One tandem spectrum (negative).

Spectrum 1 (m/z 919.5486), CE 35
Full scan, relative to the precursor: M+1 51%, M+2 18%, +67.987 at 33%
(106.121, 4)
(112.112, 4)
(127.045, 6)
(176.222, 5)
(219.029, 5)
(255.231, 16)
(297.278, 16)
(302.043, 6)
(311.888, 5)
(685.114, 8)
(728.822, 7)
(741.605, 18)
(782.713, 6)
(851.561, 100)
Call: A weak lead: PI 35:0, C44H85O13P, [M-H+HCOONa]-. This ion alone may not settle the call. It comes off at 7.1 min.

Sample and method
Sample origin: Homo sapiens
Mass spectrometer: Obitrap ID-X Tribrid
Study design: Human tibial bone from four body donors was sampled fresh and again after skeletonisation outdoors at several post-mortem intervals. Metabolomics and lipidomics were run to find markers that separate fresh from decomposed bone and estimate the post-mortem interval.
Material: tibial bone
Decomposition stage: Skeletonised
Method: HILIC, negative ESI, metabolomics
Time: 219 days post-mortem
Clinical group: deceased body donor
Title: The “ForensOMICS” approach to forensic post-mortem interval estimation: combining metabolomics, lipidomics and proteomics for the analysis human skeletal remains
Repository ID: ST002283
